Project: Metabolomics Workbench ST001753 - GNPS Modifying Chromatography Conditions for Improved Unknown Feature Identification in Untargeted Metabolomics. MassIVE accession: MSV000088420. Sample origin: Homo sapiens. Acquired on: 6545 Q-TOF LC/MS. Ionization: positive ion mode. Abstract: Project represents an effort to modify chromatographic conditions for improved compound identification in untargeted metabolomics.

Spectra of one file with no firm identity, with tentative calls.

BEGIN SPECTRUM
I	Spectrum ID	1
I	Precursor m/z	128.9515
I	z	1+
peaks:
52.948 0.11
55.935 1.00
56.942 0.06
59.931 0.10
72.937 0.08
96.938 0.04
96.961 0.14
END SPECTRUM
Likely inorganic or metal-containing ion.

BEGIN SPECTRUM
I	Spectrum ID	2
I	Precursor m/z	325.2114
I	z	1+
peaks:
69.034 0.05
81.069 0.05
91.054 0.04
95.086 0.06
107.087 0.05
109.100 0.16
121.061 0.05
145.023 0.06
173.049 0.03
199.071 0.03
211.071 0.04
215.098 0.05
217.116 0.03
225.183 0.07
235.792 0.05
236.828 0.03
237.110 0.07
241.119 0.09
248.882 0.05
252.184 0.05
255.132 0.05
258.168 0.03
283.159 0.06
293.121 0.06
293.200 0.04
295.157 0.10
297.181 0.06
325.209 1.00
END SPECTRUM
Mass differences fit C2H4 to 297.181. Low-mass fragments fit 95.086 C7H11+, 91.054 C7H7+, 81.069 C6H9+, 69.034 C4H5O+.

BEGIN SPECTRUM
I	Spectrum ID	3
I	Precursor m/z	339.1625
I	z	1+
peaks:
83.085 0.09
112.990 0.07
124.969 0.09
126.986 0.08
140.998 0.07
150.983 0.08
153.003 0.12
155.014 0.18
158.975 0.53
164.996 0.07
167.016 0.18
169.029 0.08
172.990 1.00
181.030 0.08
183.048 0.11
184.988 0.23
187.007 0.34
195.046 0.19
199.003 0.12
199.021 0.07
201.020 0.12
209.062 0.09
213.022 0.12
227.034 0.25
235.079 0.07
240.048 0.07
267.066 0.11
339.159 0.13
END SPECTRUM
Low-mass fragments fit 83.085 C6H11+.

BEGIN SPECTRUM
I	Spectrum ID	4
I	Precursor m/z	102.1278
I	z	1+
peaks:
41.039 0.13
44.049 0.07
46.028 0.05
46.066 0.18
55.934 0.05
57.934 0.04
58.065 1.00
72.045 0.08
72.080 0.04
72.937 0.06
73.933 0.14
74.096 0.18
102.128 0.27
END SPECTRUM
Likely Triethylamine, CCN(CC)CC (C6H15N, [M+H]+). Class: Organonitrogen compounds.
Assigned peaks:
102.128 C6H16N+ (precursor)
74.096 C4H12N+ loss of C2H4
72.080 C4H10N+ loss of C2H6
58.065 C3H8N+ loss of C3H8
46.066 C2H8N+ loss of C4H8
44.049 C2H6N+ loss of C4H10
41.039 C3H5+ loss of C3H11N
Structure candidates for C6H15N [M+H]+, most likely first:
Triethylamine, CCN(CC)CC: 0.79
not listed: 0.21

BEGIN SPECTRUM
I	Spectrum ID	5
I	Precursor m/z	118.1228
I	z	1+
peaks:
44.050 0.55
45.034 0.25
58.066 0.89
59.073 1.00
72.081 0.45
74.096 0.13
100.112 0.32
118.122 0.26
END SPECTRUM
Likely N,N-Diethylethanolamine, CCN(CC)CCO (C6H15NO, [M+H]+). Class: Organonitrogen compounds.
Assigned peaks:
118.122 C6H16NO+ (precursor)
100.112 C6H14N+ loss of H2O
74.096 C4H12N+ loss of C2H4O
72.081 C4H10N+ loss of C2H6O
58.066 C3H8N+ loss of C3H8O
45.034 C2H5O+ loss of C4H11N
44.050 C2H6N+ loss of C4H10O
Structure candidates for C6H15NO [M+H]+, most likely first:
N,N-Diethylethanolamine, CCN(CC)CCO: 0.80
not listed: 0.20

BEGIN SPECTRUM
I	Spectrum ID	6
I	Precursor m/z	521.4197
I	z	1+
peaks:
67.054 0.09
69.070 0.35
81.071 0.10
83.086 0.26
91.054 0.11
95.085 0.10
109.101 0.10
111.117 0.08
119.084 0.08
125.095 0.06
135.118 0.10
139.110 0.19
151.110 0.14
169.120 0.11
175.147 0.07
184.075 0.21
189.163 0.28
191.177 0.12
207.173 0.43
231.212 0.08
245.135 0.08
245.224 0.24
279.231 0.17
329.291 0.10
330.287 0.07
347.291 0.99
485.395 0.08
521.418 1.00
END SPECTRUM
Ion formula probably C32H57O5+.
Assigned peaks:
521.418 C32H57O5+ (precursor)
485.395 C32H53O3+ loss of 2 H2O
347.291 C23H39O2+
279.231 C18H31O2+
245.224 C18H29+
231.212 C17H27+
207.173 C14H23O+
189.163 C14H21+
175.147 C13H19+
135.118 C10H15+
125.095 C8H13O+
119.084 C9H11+
111.117 C8H15+
109.101 C8H13+
95.085 C7H11+
91.054 C7H7+
83.086 C6H11+
81.071 C6H9+
69.070 C5H9+
67.054 C5H7+

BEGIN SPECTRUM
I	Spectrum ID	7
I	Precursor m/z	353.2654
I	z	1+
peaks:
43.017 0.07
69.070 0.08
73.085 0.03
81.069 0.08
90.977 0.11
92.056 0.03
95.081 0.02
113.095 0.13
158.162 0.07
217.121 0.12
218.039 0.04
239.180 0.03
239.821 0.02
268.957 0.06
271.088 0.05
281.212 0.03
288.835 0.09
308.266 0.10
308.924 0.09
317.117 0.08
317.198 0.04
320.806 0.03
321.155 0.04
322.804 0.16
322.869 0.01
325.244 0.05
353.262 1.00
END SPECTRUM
Low-mass fragments fit 81.069 C6H9+, 69.070 C5H9+, 43.017 C2H3O+.

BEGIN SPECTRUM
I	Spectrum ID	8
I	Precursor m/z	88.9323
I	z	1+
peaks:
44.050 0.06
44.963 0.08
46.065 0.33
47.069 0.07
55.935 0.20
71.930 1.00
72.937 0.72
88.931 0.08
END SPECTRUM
Likely inorganic or metal-containing ion.

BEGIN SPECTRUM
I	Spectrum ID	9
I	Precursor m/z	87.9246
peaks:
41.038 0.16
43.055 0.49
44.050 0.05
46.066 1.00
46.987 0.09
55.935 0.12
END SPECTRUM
Unknown.

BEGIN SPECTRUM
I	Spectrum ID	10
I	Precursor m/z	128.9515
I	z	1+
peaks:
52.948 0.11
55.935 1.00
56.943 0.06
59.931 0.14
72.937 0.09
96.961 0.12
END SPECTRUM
Likely inorganic or metal-containing ion.

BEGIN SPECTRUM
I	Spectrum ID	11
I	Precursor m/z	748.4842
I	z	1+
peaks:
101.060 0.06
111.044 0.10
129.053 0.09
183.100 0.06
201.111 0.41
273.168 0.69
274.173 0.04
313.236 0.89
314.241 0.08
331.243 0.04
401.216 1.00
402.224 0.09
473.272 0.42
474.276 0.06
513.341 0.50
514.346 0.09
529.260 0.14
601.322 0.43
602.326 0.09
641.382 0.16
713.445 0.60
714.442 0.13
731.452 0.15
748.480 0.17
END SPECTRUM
Mass differences fit H2O + NH3 to 713.445. Low-mass fragments fit 111.044 C6H7O2+.

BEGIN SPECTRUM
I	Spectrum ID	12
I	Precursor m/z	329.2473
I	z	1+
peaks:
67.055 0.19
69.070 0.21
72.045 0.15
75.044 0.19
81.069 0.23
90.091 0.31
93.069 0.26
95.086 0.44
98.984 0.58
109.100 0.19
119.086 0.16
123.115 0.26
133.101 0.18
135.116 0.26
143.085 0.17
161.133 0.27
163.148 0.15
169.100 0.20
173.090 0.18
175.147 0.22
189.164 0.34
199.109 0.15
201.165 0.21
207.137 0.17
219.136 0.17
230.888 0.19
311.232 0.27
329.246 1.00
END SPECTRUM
Composition C22H33O2+; not identified further.
Assigned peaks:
329.246 C22H33O2+ (precursor)
207.137 C13H19O2+
189.164 C14H21+
175.147 C13H19+
169.100 C13H13+
163.148 C12H19+
143.085 C11H11+
135.116 C10H15+
133.101 C10H13+
119.086 C9H11+
109.100 C8H13+
95.086 C7H11+
93.069 C7H9+
81.069 C6H9+
75.044 C3H7O2+
69.070 C5H9+
67.055 C5H7+

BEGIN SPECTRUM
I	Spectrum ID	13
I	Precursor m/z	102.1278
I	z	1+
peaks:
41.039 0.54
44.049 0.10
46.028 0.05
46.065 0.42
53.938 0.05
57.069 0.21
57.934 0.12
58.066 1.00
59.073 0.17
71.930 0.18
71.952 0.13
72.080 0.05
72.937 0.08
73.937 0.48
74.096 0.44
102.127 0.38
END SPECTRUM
Likely Triethylamine, CCN(CC)CC (C6H15N, [M+H]+). Class: Organonitrogen compounds.
Assigned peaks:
102.127 C6H16N+ (precursor)
74.096 C4H12N+ loss of C2H4
72.080 C4H10N+ loss of C2H6
58.066 C3H8N+ loss of C3H8
57.069 C4H9+ loss of C2H7N
46.065 C2H8N+ loss of C4H8
44.049 C2H6N+ loss of C4H10
41.039 C3H5+ loss of C3H11N
Structure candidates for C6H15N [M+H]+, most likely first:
Triethylamine, CCN(CC)CC: 0.78
not listed: 0.22

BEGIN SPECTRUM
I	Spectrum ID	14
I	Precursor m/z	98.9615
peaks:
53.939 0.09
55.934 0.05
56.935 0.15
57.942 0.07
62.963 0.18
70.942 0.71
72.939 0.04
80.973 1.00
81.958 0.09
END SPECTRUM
Likely inorganic or metal-containing ion.

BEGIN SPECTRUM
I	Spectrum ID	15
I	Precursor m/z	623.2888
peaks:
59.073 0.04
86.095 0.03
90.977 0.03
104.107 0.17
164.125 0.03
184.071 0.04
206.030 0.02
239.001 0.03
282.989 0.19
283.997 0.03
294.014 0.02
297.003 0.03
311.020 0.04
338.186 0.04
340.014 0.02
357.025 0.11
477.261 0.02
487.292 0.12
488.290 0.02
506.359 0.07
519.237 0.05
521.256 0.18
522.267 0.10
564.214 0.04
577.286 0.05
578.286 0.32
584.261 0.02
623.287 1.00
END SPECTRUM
Mass differences fit C3H9N to 564.214. Low-mass fragments fit 104.107 C5H14NO+, 86.095 C5H12N+.

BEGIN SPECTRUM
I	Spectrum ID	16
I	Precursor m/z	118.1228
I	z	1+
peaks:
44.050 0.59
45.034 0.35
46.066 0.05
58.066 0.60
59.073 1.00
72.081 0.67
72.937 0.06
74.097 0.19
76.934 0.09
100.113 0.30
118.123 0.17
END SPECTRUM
Likely N,N-Diethylethanolamine, CCN(CC)CCO (C6H15NO, [M+H]+). Class: Organonitrogen compounds.
Assigned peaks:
118.123 C6H16NO+ (precursor)
100.113 C6H14N+ loss of H2O
74.097 C4H12N+ loss of C2H4O
72.081 C4H10N+ loss of C2H6O
58.066 C3H8N+ loss of C3H8O
46.066 C2H8N+ loss of C4H8O
45.034 C2H5O+ loss of C4H11N
44.050 C2H6N+ loss of C4H10O
Structure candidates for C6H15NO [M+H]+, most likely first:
N,N-Diethylethanolamine, CCN(CC)CCO: 0.80
not listed: 0.20

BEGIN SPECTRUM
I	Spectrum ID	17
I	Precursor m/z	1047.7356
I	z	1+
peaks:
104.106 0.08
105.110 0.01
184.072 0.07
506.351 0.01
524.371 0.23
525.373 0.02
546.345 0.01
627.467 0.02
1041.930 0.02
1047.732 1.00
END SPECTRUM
Composition C52H109N2O14P2+; not identified further.

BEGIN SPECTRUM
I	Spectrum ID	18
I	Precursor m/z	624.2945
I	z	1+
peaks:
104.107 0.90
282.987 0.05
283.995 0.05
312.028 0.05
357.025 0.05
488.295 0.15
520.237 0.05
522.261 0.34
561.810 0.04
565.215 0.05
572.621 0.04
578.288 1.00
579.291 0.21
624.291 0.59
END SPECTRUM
Mass differences fit CH2O2 to 578.288. Low-mass fragments fit 104.107 C5H14NO+.

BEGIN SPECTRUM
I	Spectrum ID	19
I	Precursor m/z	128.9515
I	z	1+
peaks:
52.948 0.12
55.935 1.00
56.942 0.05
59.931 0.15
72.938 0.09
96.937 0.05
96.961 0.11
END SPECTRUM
Likely inorganic or metal-containing ion.
